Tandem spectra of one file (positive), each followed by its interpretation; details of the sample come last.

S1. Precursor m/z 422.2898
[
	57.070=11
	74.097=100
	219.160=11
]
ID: Best ion formula, uncertain: C24H40NO5+. This scan alone may not settle the call. (p = 0.89). RT = 8.7 min.
Annotated peaks: 57.070 C4H9+ | 74.097 C4H12N+ | 219.160 C11H23O4+

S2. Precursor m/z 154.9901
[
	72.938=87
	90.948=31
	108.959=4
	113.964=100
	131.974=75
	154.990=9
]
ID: Reads as inorganic or metal-containing ion. (p = 0.80). RT = 8.7 min

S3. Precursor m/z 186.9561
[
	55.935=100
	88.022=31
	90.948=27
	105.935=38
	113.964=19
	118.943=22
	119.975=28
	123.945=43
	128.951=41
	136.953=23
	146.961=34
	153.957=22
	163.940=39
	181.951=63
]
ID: Reads as inorganic or metal-containing ion. (p = 0.80). RT = 8.7 min

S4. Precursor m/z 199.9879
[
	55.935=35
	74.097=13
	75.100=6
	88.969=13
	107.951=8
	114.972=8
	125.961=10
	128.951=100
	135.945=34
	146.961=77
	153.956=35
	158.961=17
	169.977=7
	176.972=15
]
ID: Reads as inorganic or metal-containing ion. (p = 0.80). RT = 8.8 min

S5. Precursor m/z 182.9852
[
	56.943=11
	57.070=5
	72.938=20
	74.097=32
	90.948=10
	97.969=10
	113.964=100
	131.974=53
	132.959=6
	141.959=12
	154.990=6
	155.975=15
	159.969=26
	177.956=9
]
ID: Reads as inorganic or metal-containing ion. (p = 0.80). RT = 8.8 min

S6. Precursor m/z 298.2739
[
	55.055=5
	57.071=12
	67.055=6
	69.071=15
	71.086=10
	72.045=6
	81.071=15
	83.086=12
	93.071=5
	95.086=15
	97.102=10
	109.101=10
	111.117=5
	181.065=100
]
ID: Composition C18H36NO2+; not identified further. Some main peaks are unassigned, so the spectrum may be mixed. RT = 8.8 min

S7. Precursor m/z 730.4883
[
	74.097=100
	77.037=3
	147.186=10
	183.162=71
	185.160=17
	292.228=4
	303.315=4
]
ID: Fragments with one fitting formula: 74.097 C4H12N+. Ranked ion formulas (unconfirmed): C42H68NO9+ (54% of fragment height). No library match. RT = 8.8 min

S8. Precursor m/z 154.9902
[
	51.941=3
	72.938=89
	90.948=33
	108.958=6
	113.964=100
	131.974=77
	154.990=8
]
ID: Reads as inorganic or metal-containing ion. (p = 0.80). RT = 8.8 min

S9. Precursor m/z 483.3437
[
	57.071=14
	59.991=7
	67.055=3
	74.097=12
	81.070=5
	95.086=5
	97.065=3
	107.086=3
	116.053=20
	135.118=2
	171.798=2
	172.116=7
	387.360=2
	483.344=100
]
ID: Best ion formula, uncertain: C26H47N2O6+. The call may need more than this one scan. (p = 0.53). RT = 8.8 min.
Annotated peaks: 57.071 C4H9+ | 67.055 C5H7+ | 74.097 C4H12N+ | 81.070 C6H9+ | 95.086 C7H11+ | 97.065 C6H9O+ | 107.086 C8H11+ | 135.118 C10H15+ | 483.344 C26H47N2O6+ precursor
Chance of each structure for C26H43NO6 [M+NH4]+: glycohyocholic acid, CC(CCC(=O)NCC(=O)O)C1CCC2C3C(O)C(O)C4CC(O)CCC4(C)C3CCC12C: 7% | CC(CCC(=O)NCC(=O)O)C1CCC2C3(O)CCC4CC(O)CCC4(C)C3CC(O)C12C: 3% | glycocholic acid, CC(CCC(=O)NCC(=O)O)C1CCC2C3C(O)CC4CC(O)CCC4(C)C3CC(O)C12C: 3% | none of these: 87%

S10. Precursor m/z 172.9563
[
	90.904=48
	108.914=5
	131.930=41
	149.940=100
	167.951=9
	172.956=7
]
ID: Reads as inorganic or metal-containing ion. (p = 0.80). RT = 8.8 min

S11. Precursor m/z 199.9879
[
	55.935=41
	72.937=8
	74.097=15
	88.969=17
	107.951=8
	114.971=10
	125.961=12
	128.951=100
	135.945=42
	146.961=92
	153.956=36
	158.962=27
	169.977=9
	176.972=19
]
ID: Reads as inorganic or metal-containing ion. (p = 0.80). RT = 8.9 min

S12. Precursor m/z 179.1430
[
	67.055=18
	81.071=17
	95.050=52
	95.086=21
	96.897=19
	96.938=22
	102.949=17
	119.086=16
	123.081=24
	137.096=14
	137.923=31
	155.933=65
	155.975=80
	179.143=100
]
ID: Composition C12H19O+; not identified further. This scan alone may not settle the call. RT = 8.9 min

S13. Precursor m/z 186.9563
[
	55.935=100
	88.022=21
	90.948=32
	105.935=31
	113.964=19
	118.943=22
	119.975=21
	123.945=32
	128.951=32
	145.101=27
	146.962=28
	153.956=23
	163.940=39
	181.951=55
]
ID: Reads as inorganic or metal-containing ion. (p = 0.80). RT = 8.9 min

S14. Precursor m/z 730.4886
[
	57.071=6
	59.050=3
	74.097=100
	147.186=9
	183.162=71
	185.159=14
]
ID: Fragments with one fitting formula: 74.097 C4H12N+. Ranked ion formulas (unconfirmed): C42H68NO9+ (58% of fragment height). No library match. RT = 8.9 min

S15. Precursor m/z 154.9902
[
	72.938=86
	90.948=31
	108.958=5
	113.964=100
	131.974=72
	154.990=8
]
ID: Reads as inorganic or metal-containing ion. (p = 0.80). RT = 8.9 min

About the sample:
Source given for the study: environmental samples
MS platform: Q Exactive
Sample: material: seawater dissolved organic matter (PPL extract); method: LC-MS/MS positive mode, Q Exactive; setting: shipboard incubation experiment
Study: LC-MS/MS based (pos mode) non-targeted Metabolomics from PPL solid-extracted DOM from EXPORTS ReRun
